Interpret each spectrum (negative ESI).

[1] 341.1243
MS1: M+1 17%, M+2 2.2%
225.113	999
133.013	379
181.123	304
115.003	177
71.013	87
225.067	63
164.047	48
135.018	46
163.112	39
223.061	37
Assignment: Ion C16H21O8-, likely [M-H]- of C16H22O8; structure open. Confidence 0.82. tR 5.6 min. Collision energy 30.
Annotated peaks: 71.013 = C3H3O2-; 115.003 = C4H3O4-; 133.013 = C4H5O5-; 181.123 = C11H17O2-; 225.113 = C12H17O4-

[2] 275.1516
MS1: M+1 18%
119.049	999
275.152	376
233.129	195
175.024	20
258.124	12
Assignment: Likely Coumaroyl agmatine, NC(N)=NCCCCNC(=O)C=Cc1ccc(O)cc1 (C14H20N4O2, [M-H]-). Class: Cinnamic acids and derivatives. Confidence 0.76. tR 5.6 min. Collision energy 30.
Annotated peaks: 119.049 = C8H7O- (piece *C=Cc1ccc(O)cc1); 275.152 = C14H19N4O2- precursor
Candidates for C14H20N4O2 [M-H]-, with the chance of each: Coumaroyl agmatine, NC(N)=NCCCCNC(=O)C=Cc1ccc(O)cc1: 76%; none of these: 24%

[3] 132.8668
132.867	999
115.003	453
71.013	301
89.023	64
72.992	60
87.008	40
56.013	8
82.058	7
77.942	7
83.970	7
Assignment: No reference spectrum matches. No formula scored well. The spectrum may be mixed. tR 5.6 min. Collision energy 30.

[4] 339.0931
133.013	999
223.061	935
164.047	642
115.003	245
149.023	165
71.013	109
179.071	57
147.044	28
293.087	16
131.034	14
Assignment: Tentative composition C12H19O11-. Another ion of the same compound would help confirm this. Confidence 0.89. The spectrum may be mixed. tR 5.6 min. Collision energy 30.
Annotated peaks: 71.013 = C3H3O2-; 115.003 = C4H3O4-; 133.013 = C4H5O5-; 149.023 = C8H5O3-; 179.071 = C10H11O3-; 223.061 = C11H11O5-

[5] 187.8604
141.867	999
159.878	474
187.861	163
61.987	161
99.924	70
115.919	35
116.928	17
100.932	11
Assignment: Likely inorganic or metal-containing ion. Confidence 0.80. tR 5.6 min. Collision energy 30.

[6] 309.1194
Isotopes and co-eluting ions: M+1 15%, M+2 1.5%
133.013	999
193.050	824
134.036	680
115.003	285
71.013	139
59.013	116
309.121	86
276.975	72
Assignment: Tentative composition C12H21O9-. This scan alone may not settle the call. Confidence 0.82. tR 5.7 min. Collision energy 30.
Annotated peaks: 59.013 = C2H3O2-; 71.013 = C3H3O2-; 115.003 = C4H3O4-; 133.013 = C4H5O5-; 193.050 = C10H9O4-

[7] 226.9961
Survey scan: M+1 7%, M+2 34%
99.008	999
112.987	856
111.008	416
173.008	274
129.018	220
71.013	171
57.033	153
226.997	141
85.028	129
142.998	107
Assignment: Ion C6H8ClO7-, likely [M-H]- of C6H9ClO7; structure open. Confidence 0.81. tR 5.7 min. Collision energy 30.
Annotated peaks: 57.033 = C3H5O-; 71.013 = C3H3O2-; 85.028 = C4H5O2-; 99.008 = C4H3O3-; 111.008 = C5H3O3-; 112.987 = C4HO4-; 129.018 = C5H5O4-; 142.998 = C5H3O5-; 173.008 = C6H5O6-; 226.997 = C6H8ClO7- precursor
Candidates, with the chance of each: O=C1OC(C(O)CO)C2(O)OC12O as [M+Cl]-: 8%; 5-[(1S)-1,2-dihydroxyethyl]-4-hydroperoxyoxolane-2,3-dione, O=C1OC(C(O)CO)C(OO)C1=O as [M+Cl]-: 7%; 5-[(1S)-1,2-dihydroxyethyl]-3,3-dihydroxyoxolane-2,4-dione, O=C1OC(C(O)CO)C(=O)C1(O)O as [M+Cl]-: 6%; O=C(O)C(O)C(O)C(Cl)C(O)C(=O)O as [M-H]- (in silico): 4%; none of these: 75%

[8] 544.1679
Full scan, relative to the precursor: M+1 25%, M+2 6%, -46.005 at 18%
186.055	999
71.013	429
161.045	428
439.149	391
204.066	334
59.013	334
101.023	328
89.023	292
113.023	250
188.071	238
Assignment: Tentative composition C23H30NO14-. Confidence 0.56. tR 5.7 min. Collision energy 30.
Annotated peaks: 59.013 = C2H3O2-; 71.013 = C3H3O2-; 89.023 = C3H5O3-; 101.023 = C4H5O3-; 113.023 = C5H5O3-; 161.045 = C6H9O5-; 186.055 = C11H8NO2-; 188.071 = C11H10NO2-; 204.066 = C11H10NO3-

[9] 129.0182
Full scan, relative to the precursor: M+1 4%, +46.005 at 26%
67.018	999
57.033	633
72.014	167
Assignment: Tentative composition C5H5O4-. Confidence 0.52. tR 5.7 min. Collision energy 30.
Annotated peaks: 57.033 = C3H5O-; 67.018 = C4H3O-

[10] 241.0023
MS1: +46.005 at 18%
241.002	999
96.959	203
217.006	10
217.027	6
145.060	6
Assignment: Ion C6H9O8S-, likely [M-H]- of C6H10O8S; structure open. This scan alone may not settle the call. Confidence 0.92. tR 5.8 min. Collision energy 30.
Annotated peaks: 96.959 = HO4S-; 241.002 = C6H9O8S- precursor
Candidates for C6H10O8S [M-H]-, with the chance of each: O=C1COC(COS(=O)(=O)O)C(O)C1O (in silico): 8%; UNII-1EE1TT025N, O=S(=O)(O)OC1C(O)OC2COC1C2O: 4%; O=CC1OC(COS(=O)(=O)O)C(O)C1O (in silico): 3%; none of these: 85%

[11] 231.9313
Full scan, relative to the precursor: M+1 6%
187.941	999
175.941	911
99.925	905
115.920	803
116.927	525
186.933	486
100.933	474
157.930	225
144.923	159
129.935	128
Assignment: Likely inorganic or metal-containing ion. Confidence 0.80. tR 5.8 min. Collision energy 30.

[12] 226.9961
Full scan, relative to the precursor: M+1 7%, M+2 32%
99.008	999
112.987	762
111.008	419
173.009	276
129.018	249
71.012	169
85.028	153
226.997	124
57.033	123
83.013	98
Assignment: Ion C6H8ClO7-, likely [M-H]- of C6H9ClO7; structure open. Confidence 0.81. tR 5.8 min. Collision energy 30.
Annotated peaks: 57.033 = C3H5O-; 71.012 = C3H3O2-; 83.013 = C4H3O2-; 85.028 = C4H5O2-; 99.008 = C4H3O3-; 111.008 = C5H3O3-; 112.987 = C4HO4-; 129.018 = C5H5O4-; 173.009 = C6H5O6-; 226.997 = C6H8ClO7- precursor
Candidates, with the chance of each: O=C1OC(C(O)CO)C2(O)OC12O as [M+Cl]-: 8%; 5-[(1S)-1,2-dihydroxyethyl]-4-hydroperoxyoxolane-2,3-dione, O=C1OC(C(O)CO)C(OO)C1=O as [M+Cl]-: 7%; 5-[(1S)-1,2-dihydroxyethyl]-3,3-dihydroxyoxolane-2,4-dione, O=C1OC(C(O)CO)C(=O)C1(O)O as [M+Cl]-: 6%; O=C(O)C(O)C(O)C(Cl)C(O)C(=O)O as [M-H]- (in silico): 4%; none of these: 75%

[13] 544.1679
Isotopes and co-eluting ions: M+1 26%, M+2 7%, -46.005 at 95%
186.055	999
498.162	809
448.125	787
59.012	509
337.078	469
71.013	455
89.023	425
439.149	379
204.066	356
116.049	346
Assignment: Tentative composition C23H30NO14-. Confidence 0.56. tR 5.8 min. Collision energy 30.
Annotated peaks: 59.012 = C2H3O2-; 71.013 = C3H3O2-; 89.023 = C3H5O3-; 116.049 = C8H6N-; 186.055 = C11H8NO2-; 204.066 = C11H10NO3-

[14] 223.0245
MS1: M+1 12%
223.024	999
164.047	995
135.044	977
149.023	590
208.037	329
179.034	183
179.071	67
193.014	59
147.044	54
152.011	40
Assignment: Ion C10H7O6-, likely [M-H]- of C10H8O6; structure open. Confidence 0.96. tR 5.8 min. Collision energy 30.
Annotated peaks: 135.044 = C8H7O2-; 149.023 = C8H5O3-; 179.034 = C9H7O4-; 193.014 = C9H5O5-; 223.024 = C10H7O6- precursor

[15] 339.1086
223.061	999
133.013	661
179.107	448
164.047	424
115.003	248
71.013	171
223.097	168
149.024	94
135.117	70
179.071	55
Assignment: Ion C16H19O8-, likely [M-H]- of C16H20O8; structure open. Confidence 0.86. The spectrum may be mixed. tR 5.8 min. Collision energy 30.
Annotated peaks: 71.013 = C3H3O2-; 115.003 = C4H3O4-; 133.013 = C4H5O5-; 135.117 = C10H15-; 149.024 = C8H5O3-; 179.107 = C11H15O2-; 223.061 = C11H11O5-; 223.097 = C12H15O4-

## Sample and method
Species: Arabidopsis thaliana
Mass spectrometer: Thermo Q Exactive HF hybrid Orbitrap
Material: plant tissue
Method: HILIC amide, negative mode
Dataset: Arabidopsis Nit1 knockout metabolomics
Accession: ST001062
